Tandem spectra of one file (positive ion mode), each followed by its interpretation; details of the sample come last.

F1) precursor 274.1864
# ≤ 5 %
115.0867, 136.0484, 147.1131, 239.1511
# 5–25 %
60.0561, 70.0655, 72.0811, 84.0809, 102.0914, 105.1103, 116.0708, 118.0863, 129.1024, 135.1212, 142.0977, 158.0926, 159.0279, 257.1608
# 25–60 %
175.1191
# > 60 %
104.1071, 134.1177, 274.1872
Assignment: Ion C11H24N5O3+, likely [M+H]+ of C11H23N5O3; structure open. Class: Carboxylic acids and derivatives. Retention time: 0.3 min.
Annotated peaks: 70.0655 C4H8N+; 72.0811 C4H10N+; 84.0809 C5H10N+; 102.0914 C5H12NO+; 104.1071 C5H14NO+; 115.0867 C5H11N2O+; 116.0708 C5H10NO2+; 118.0863 C5H12NO2+; 129.1024 C6H13N2O+; 134.1177 C6H16NO2+; 142.0977 C6H12N3O+; 147.1131 C6H15N2O2+; 158.0926 C6H12N3O2+; 175.1191 C6H15N4O2+ loss of C5H9NO; 239.1511 C11H19N4O2+ loss of H2O + NH3; 257.1608 C11H21N4O3+ loss of NH3; 274.1872 C11H24N5O3+ precursor

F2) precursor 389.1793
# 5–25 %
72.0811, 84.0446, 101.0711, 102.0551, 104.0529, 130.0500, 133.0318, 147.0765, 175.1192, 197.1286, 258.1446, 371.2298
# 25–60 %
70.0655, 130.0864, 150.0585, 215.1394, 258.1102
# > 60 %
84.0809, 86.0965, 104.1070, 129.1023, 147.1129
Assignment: By mass alone: 147.1129 C6H15N2O2+, 147.0765 C5H11N2O3+, 130.0864 C6H12NO2+, 130.0500 C5H8NO3+, 129.1023 C6H13N2O+, 104.1070 C5H14NO+, 102.0551 C4H8NO2+, 101.0711 C4H9N2O+, 86.0965 C5H12N+, 84.0809 C5H10N+, 84.0446 C4H6NO+, 72.0811 C4H10N+, 70.0655 C4H8N+. Often a marker: 104.1070 (choline), 84.0809 (lysine or pipecolate immonium), 84.0446 (glutamate or glutamine fragment); isomers are possible. No confident formula. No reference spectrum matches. Retention time: 0.3 min.

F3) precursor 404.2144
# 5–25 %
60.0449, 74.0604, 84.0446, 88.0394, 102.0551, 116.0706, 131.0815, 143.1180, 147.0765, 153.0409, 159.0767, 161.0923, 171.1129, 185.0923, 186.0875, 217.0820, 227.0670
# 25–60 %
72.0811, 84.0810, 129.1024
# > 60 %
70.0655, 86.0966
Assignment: By mass alone: 171.1129 C8H15N2O2+, 161.0923 C6H13N2O3+, 159.0767 C6H11N2O3+, 147.0765 C5H11N2O3+, 143.1180 C7H15N2O+, 131.0815 C5H11N2O2+, 129.1024 C6H13N2O+, 116.0706 C5H10NO2+, 102.0551 C4H8NO2+, 88.0394 C3H6NO2+, 86.0966 C5H12N+, 84.0810 C5H10N+, 84.0446 C4H6NO+, 74.0604 C3H8NO+, 72.0811 C4H10N+, 70.0655 C4H8N+, 60.0449 C2H6NO+. Often a marker: 86.0966 (leucine or isoleucine immonium), 84.0810 (lysine or pipecolate immonium), 84.0446 (glutamate or glutamine fragment); isomers are possible. Candidate ion formulas, none certain: C16H30N5O7+ (score 0.18, explains 100%). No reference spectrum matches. Retention time: 0.4 min.

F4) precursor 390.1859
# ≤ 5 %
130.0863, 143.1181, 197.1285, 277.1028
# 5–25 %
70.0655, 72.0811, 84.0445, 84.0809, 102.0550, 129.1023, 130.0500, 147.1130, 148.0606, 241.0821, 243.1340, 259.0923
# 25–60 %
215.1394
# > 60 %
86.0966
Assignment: Tentatively Leu-Glu-Glu, CC(C)CC(N)C(=O)NC(CCC(=O)O)C(=O)NC(CCC(=O)O)C(=O)O or a related isomer (C16H27N3O8, [M+H]+). Class: Polypeptides. Retention time: 0.5 min.
Candidates for C16H27N3O8 [M+H]+, with the chance of each: 0.40 Leu-Glu-Glu, CC(C)CC(N)C(=O)NC(CCC(=O)O)C(=O)NC(CCC(=O)O)C(=O)O; 0.06 Ile-Glu-Glu, CCC(C)C(N)C(=O)NC(CCC(=O)O)C(=O)NC(CCC(=O)O)C(=O)O; 0.54 something else
Annotated peaks: 70.0655 C4H8N+; 72.0811 C4H10N+; 84.0445 C4H6NO+; 84.0809 C5H10N+; 86.0966 C5H12N+; 102.0550 C4H8NO2+; 129.1023 C6H13N2O+; 130.0500 C5H8NO3+; 130.0863 C6H12NO2+; 143.1181 C7H15N2O+; 147.1130 C6H15N2O2+; 148.0606 C5H10NO4+; 197.1285 C10H17N2O2+; 215.1394 C10H19N2O3+; 241.0821 C10H13N2O5+; 243.1340 C11H19N2O4+; 259.0923 C10H15N2O6+; 277.1028 C10H17N2O7+

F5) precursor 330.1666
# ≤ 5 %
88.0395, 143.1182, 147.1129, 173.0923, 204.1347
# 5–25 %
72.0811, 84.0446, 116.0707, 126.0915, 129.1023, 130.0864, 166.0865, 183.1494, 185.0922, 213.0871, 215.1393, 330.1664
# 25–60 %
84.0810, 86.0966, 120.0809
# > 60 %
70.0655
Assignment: Best ion formula, uncertain: C14H24N3O6+. This ion alone may not settle the call. Retention time: 0.5 min.
Annotated peaks: 70.0655 C4H8N+; 72.0811 C4H10N+; 84.0446 C4H6NO+; 84.0810 C5H10N+; 86.0966 C5H12N+; 88.0395 C3H6NO2+; 116.0707 C5H10NO2+; 120.0809 C8H10N+; 126.0915 C7H12NO+; 129.1023 C6H13N2O+; 130.0864 C6H12NO2+; 143.1182 C7H15N2O+; 147.1129 C6H15N2O2+; 166.0865 C9H12NO2+; 173.0923 C7H13N2O3+; 183.1494 C10H19N2O+; 185.0922 C8H13N2O3+; 204.1347 C8H18N3O3+; 213.0871 C9H13N2O4+; 215.1393 C10H19N2O3+; 330.1664 C14H24N3O6+ precursor

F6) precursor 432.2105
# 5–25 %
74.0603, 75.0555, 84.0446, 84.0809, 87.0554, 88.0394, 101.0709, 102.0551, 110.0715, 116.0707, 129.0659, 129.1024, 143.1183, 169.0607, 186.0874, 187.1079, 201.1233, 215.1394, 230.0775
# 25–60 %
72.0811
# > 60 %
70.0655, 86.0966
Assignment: Ion C17H30N5O8+, likely [M+H]+ of C17H29N5O8; structure open. Retention time: 0.7 min.
Annotated peaks: 70.0655 C4H8N+; 72.0811 C4H10N+; 74.0603 C3H8NO+; 75.0555 C2H7N2O+; 84.0446 C4H6NO+; 84.0809 C5H10N+; 86.0966 C5H12N+; 87.0554 C3H7N2O+; 88.0394 C3H6NO2+; 101.0709 C4H9N2O+; 102.0551 C4H8NO2+; 110.0715 C5H8N3+; 116.0707 C5H10NO2+; 129.0659 C5H9N2O2+; 129.1024 C6H13N2O+; 143.1183 C7H15N2O+; 169.0607 C7H9N2O3+; 186.0874 C7H12N3O3+; 187.1079 C8H15N2O3+; 201.1233 C9H17N2O3+; 215.1394 C10H19N2O3+; 230.0775 C8H12N3O5+

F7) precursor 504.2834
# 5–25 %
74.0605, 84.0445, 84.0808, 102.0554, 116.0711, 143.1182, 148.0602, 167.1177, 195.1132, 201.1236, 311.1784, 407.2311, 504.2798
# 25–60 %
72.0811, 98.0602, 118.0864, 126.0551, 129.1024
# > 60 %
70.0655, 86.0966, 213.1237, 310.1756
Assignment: Likely O=C(O)C1CCCN1C(=O)C1CCCN1C(=O)C1CCCN1C(=O)C1CCCN1C(=O)C1CCCN1 or a close isomer (C25H37N5O6, [M+H]+). Retention time: 0.7 min.
Candidates for C25H37N5O6 [M+H]+, with the chance of each: 0.75 O=C(O)C1CCCN1C(=O)C1CCCN1C(=O)C1CCCN1C(=O)C1CCCN1C(=O)C1CCCN1; 0.25 something else
Annotated peaks: 70.0655 C4H8N+; 72.0811 C4H10N+; 74.0605 C3H8NO+; 84.0445 C4H6NO+; 84.0808 C5H10N+; 86.0966 C5H12N+; 98.0602 C5H8NO+; 102.0554 C4H8NO2+; 116.0711 C5H10NO2+; 118.0864 C5H12NO2+; 126.0551 C6H8NO2+; 129.1024 C6H13N2O+; 143.1182 C7H15N2O+; 148.0602 C5H10NO4+; 167.1177 C9H15N2O+; 195.1132 C10H15N2O2+; 201.1236 C9H17N2O3+; 213.1237 C10H17N2O3+; 310.1756 C15H24N3O4+; 504.2798 C25H38N5O6+ precursor

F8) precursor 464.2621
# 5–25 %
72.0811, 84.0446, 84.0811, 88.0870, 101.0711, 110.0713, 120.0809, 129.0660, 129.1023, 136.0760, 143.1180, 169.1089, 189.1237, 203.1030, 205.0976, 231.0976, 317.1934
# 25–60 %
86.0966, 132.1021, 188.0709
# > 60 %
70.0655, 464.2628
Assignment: Best ion formula, uncertain: C21H34N7O5+. Retention time: 0.8 min.
Annotated peaks: 70.0655 C4H8N+; 72.0811 C4H10N+; 84.0446 C4H6NO+; 84.0811 C5H10N+; 86.0966 C5H12N+; 88.0870 C3H10N3+; 101.0711 C4H9N2O+; 110.0713 C5H8N3+; 120.0809 C8H10N+; 129.0660 C5H9N2O2+; 129.1023 C6H13N2O+; 132.1021 C6H14NO2+; 136.0760 C8H10NO+; 143.1180 C7H15N2O+; 169.1089 C7H13N4O+; 188.0709 C11H10NO2+; 189.1237 C8H17N2O3+; 203.1030 C8H15N2O4+; 205.0976 C11H13N2O2+; 231.0976 C9H15N2O5+; 317.1934 C12H25N6O4+; 464.2628 C21H34N7O5+ precursor

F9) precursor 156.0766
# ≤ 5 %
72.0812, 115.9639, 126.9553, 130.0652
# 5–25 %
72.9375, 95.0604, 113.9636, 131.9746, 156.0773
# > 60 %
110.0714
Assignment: Likely histidine, NC(Cc1c[nH]cn1)C(=O)O (C6H9N3O2, [M+H]+). Class: Carboxylic acids and derivatives. Retention time: 0.8 min.
Candidates for C6H9N3O2 [M+H]+, with the chance of each: 0.89 histidine, NC(Cc1c[nH]cn1)C(=O)O; 0.11 something else
Annotated peaks: 72.0812 C4H10N+ loss of C2N2O2; 95.0604 C5H7N2+ loss of CH3NO2; 110.0714 C5H8N3+ histidine immonium; 156.0773 C6H10N3O2+ precursor

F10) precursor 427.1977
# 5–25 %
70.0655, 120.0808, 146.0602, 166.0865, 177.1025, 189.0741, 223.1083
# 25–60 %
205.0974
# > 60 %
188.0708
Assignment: Candidate ion formulas, none certain: C22H27N4O5+ (score 0.59, explains 100%). If right, neutral C22H26N4O5, [M+H]+. Assuming C22H27N4O5+: main product ions: 223.1083 C11H15N2O3+, 205.0974 C11H13N2O2+, 188.0708 C11H10NO2+, 177.1025 C10H13N2O+, 166.0865 C9H12NO2+, 146.0602 C9H8NO+, 120.0808 C8H10N+, 70.0655 C4H8N+. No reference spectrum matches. Retention time: 0.8 min.

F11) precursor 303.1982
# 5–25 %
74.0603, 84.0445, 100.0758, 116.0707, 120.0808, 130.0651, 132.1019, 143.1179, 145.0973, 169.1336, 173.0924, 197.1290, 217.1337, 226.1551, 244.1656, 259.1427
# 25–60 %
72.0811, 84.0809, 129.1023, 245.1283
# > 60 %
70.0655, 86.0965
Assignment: By mass alone: 100.0758 C5H10NO+, 86.0965 C5H12N+, 84.0809 C5H10N+, 84.0445 C4H6NO+, 74.0603 C3H8NO+, 72.0811 C4H10N+, 70.0655 C4H8N+. Often a marker: 86.0965 (leucine or isoleucine immonium), 84.0809 (lysine or pipecolate immonium), 70.0655 (proline immonium); isomers are possible. No confident formula. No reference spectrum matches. Retention time: 0.9 min.

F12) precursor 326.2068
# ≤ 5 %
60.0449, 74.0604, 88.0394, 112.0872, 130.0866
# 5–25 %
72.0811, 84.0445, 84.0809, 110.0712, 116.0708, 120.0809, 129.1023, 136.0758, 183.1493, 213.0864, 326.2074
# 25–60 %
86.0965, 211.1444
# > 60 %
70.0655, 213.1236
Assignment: Tentatively Ile-Pro-Pro, CCC(C)C(N)C(=O)N1CCCC1C(=O)N1CCCC1C(=O)O or a related isomer (C16H27N3O4, [M+H]+). Retention time: 1.0 min.
Candidates for C16H27N3O4 [M+H]+, with the chance of each: 0.54 Ile-Pro-Pro, CCC(C)C(N)C(=O)N1CCCC1C(=O)N1CCCC1C(=O)O; 0.13 Leu-Pro-Pro, CC(C)CC(N)C(=O)N1CCCC1C(=O)N1CCCC1C(=O)O; 0.33 something else
Annotated peaks: 60.0449 C2H6NO+; 70.0655 C4H8N+; 72.0811 C4H10N+; 74.0604 C3H8NO+; 84.0445 C4H6NO+; 84.0809 C5H10N+; 86.0965 C5H12N+; 88.0394 C3H6NO2+; 110.0712 C5H8N3+; 112.0872 C5H10N3+; 116.0708 C5H10NO2+; 120.0809 C8H10N+; 129.1023 C6H13N2O+; 130.0866 C6H12NO2+; 136.0758 C8H10NO+; 183.1493 C10H19N2O+; 211.1444 C11H19N2O2+; 213.0864 C9H13N2O4+; 213.1236 C10H17N2O3+; 326.2074 C16H28N3O4+ precursor

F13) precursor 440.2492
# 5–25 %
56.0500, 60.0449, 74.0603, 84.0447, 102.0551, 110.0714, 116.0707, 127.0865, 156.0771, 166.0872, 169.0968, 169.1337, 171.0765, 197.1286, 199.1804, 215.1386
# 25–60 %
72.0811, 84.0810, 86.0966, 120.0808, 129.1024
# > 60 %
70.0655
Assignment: Best ion formula, uncertain: C20H34N5O6+. This spectrum alone may not be enough to confirm it. Retention time: 1.0 min.
Annotated peaks: 56.0500 C3H6N+; 60.0449 C2H6NO+; 70.0655 C4H8N+; 72.0811 C4H10N+; 74.0603 C3H8NO+; 84.0447 C4H6NO+; 84.0810 C5H10N+; 86.0966 C5H12N+; 102.0551 C4H8NO2+; 110.0714 C5H8N3+; 116.0707 C5H10NO2+; 120.0808 C8H10N+; 127.0865 C6H11N2O+; 129.1024 C6H13N2O+; 156.0771 C6H10N3O2+; 166.0872 C9H12NO2+; 169.0968 C8H13N2O2+; 169.1337 C9H17N2O+; 171.0765 C7H11N2O3+; 197.1286 C10H17N2O2+; 199.1804 C11H23N2O+; 215.1386 C10H19N2O3+

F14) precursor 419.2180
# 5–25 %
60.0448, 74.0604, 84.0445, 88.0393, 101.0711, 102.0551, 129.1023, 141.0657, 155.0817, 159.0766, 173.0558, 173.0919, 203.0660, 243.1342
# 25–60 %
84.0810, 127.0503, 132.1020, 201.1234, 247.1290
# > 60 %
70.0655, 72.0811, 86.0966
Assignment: Candidate ion formulas, none certain: C22H31N2O6+ (score 0.62, explains 100%). If right, neutral C22H30N2O6, [M+H]+. Assuming C22H31N2O6+: fragments: 247.1290 C10H19N2O5+, 243.1342 C11H19N2O4+, 203.0660 C7H11N2O5+, 201.1234 C9H17N2O3+, 173.0919 C7H13N2O3+, 173.0558 C6H9N2O4+, 159.0766 C6H11N2O3+, 155.0817 C7H11N2O2+, 141.0657 C6H9N2O2+, 132.1020 C6H14NO2+, 129.1023 C6H13N2O+, 127.0503 C5H7N2O2+, 102.0551 C4H8NO2+, 101.0711 C4H9N2O+, 88.0393 C3H6NO2+, 86.0966 C5H12N+, 84.0810 C5H10N+, 84.0445 C4H6NO+, 74.0604 C3H8NO+, 72.0811 C4H10N+, 70.0655 C4H8N+, 60.0448 C2H6NO+. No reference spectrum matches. Retention time: 1.0 min.

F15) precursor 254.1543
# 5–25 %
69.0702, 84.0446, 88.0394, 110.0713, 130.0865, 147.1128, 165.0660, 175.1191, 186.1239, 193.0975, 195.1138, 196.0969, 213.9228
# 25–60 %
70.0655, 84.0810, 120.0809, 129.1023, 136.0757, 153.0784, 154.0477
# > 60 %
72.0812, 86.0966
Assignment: Candidate ion formulas, none certain: C17H20NO+ (score 0.62, explains 50%). Assuming C17H20NO+: fragments: 136.0757 C8H10NO+, 120.0809 C8H10N+, 86.0966 C5H12N+, 84.0810 C5H10N+, 84.0446 C4H6NO+, 72.0812 C4H10N+, 70.0655 C4H8N+, 69.0702 C5H9+. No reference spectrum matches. Retention time: 1.0 min.

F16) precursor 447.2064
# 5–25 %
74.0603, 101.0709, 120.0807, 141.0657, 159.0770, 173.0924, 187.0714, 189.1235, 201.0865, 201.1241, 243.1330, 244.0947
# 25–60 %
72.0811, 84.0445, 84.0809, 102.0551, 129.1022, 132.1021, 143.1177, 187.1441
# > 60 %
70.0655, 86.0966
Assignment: Ion C18H31N4O9+, likely [M+H]+ of C18H30N4O9; structure open. A better scan would help confirm this. Retention time: 1.1 min.
Annotated peaks: 70.0655 C4H8N+; 72.0811 C4H10N+; 74.0603 C3H8NO+; 84.0445 C4H6NO+; 84.0809 C5H10N+; 86.0966 C5H12N+; 101.0709 C4H9N2O+; 102.0551 C4H8NO2+; 120.0807 C8H10N+; 129.1022 C6H13N2O+; 132.1021 C6H14NO2+; 141.0657 C6H9N2O2+; 143.1177 C7H15N2O+; 159.0770 C6H11N2O3+; 173.0924 C7H13N2O3+; 187.0714 C7H11N2O4+; 187.1441 C9H19N2O2+; 189.1235 C8H17N2O3+; 201.0865 C8H13N2O4+; 201.1241 C9H17N2O3+

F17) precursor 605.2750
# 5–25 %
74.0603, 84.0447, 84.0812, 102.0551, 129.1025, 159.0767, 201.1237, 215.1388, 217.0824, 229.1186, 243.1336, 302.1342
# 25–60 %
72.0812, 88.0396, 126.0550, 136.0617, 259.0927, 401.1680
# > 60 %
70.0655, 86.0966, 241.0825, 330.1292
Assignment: By mass alone: 159.0767 C6H11N2O3+, 136.0617 C5H6N5+, 129.1025 C6H13N2O+, 126.0550 C6H8NO2+, 102.0551 C4H8NO2+, 88.0396 C3H6NO2+, 86.0966 C5H12N+, 84.0812 C5H10N+, 84.0447 C4H6NO+, 74.0603 C3H8NO+, 72.0812 C4H10N+, 70.0655 C4H8N+. Often a marker: 136.0617 (protonated adenine), 86.0966 (leucine or isoleucine immonium), 84.0447 (glutamate or glutamine fragment); isomers are possible. No confident formula. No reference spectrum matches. Retention time: 1.2 min.

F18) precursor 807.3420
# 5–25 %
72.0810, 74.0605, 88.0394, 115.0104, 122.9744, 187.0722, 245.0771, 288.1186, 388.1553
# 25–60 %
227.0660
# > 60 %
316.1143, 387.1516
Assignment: By mass alone: 88.0394 C3H6NO2+, 74.0605 C3H8NO+, 72.0810 C4H10N+. No confident formula. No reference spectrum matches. Retention time: 1.2 min.

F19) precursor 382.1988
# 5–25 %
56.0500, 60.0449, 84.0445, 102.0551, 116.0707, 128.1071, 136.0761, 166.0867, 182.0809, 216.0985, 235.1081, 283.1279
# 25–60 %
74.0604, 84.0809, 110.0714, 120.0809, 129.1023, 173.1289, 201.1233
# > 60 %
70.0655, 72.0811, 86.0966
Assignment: Tentatively Val-Thr-Tyr, CC(C)C(N)C(=O)NC(C(=O)NC(Cc1ccc(O)cc1)C(=O)O)C(C)O or a related isomer (C18H27N3O6, [M+H]+). Retention time: 1.2 min.
Candidates for C18H27N3O6 [M+H]+, with the chance of each: 0.10 Val-Thr-Tyr, CC(C)C(N)C(=O)NC(C(=O)NC(Cc1ccc(O)cc1)C(=O)O)C(C)O; 0.05 Thr-Val-Tyr, CC(C)C(NC(=O)C(N)C(C)O)C(=O)NC(Cc1ccc(O)cc1)C(=O)O; 0.85 something else
Annotated peaks: 56.0500 C3H6N+; 60.0449 C2H6NO+; 70.0655 C4H8N+; 72.0811 C4H10N+; 74.0604 C3H8NO+; 84.0445 C4H6NO+; 84.0809 C5H10N+; 86.0966 C5H12N+; 102.0551 C4H8NO2+; 110.0714 C5H8N3+; 116.0707 C5H10NO2+; 120.0809 C8H10N+; 128.1071 C7H14NO+; 129.1023 C6H13N2O+; 136.0761 C8H10NO+; 166.0867 C9H12NO2+; 173.1289 C8H17N2O2+; 182.0809 C9H12NO3+; 201.1233 C9H17N2O3+; 216.0985 C8H14N3O4+; 235.1081 C12H15N2O3+; 283.1279 C13H19N2O5+ loss of C5H9NO

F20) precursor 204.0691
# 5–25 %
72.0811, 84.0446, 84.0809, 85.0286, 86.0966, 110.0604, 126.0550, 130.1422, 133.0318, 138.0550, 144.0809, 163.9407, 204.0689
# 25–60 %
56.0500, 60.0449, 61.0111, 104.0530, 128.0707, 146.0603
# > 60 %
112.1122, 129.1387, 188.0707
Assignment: Ion formula C8H14NO3S+; adduct and structure open. This ion alone may not settle the call. Retention time: 1.3 min.
Annotated peaks: 56.0500 C3H6N+; 60.0449 C2H6NO+; 61.0111 C2H5S+; 72.0811 C4H10N+; 84.0446 C4H6NO+; 84.0809 C5H10N+; 85.0286 C4H5O2+; 86.0966 C5H12N+; 104.0530 C4H10NS+; 110.0604 C6H8NO+ loss of C2H6O2S; 112.1122 C7H14N+ loss of CO3S; 126.0550 C6H8NO2+ loss of C2H6OS; 128.0707 C6H10NO2+ loss of C2H4OS; 133.0318 C5H9O2S+ loss of C3H5NO; 138.0550 C7H8NO2+ loss of CH6OS; 204.0689 C8H14NO3S+ precursor

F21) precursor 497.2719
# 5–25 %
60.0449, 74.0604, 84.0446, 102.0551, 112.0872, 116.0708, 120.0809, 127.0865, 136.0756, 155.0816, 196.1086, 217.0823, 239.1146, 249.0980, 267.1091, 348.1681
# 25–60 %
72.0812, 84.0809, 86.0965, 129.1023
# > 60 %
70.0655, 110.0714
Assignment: Best ion formula, uncertain: C22H37N6O7+. This ion alone may not settle the call. Retention time: 1.3 min.
Annotated peaks: 60.0449 C2H6NO+; 70.0655 C4H8N+; 72.0812 C4H10N+; 74.0604 C3H8NO+; 84.0446 C4H6NO+; 84.0809 C5H10N+; 86.0965 C5H12N+; 102.0551 C4H8NO2+; 110.0714 C5H8N3+; 112.0872 C5H10N3+; 116.0708 C5H10NO2+; 120.0809 C8H10N+; 127.0865 C6H11N2O+; 129.1023 C6H13N2O+; 136.0756 C8H10NO+; 155.0816 C7H11N2O2+; 196.1086 C9H14N3O2+; 217.0823 C8H13N2O5+; 239.1146 C10H15N4O3+; 267.1091 C11H15N4O4+

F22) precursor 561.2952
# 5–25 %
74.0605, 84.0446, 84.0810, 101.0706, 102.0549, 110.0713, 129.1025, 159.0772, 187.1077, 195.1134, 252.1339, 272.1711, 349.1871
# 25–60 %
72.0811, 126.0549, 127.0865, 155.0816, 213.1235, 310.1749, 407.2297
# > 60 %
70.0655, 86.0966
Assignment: By mass alone: 155.0816 C7H11N2O2+, 129.1025 C6H13N2O+, 127.0865 C6H11N2O+, 126.0549 C6H8NO2+, 110.0713 C5H8N3+, 102.0549 C4H8NO2+, 101.0706 C4H9N2O+, 86.0966 C5H12N+, 84.0810 C5H10N+, 84.0446 C4H6NO+, 74.0605 C3H8NO+, 72.0811 C4H10N+, 70.0655 C4H8N+. Often a marker: 86.0966 (leucine or isoleucine immonium), 84.0810 (lysine or pipecolate immonium), 84.0446 (glutamate or glutamine fragment); isomers are possible. No confident formula. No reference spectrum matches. Retention time: 1.3 min.
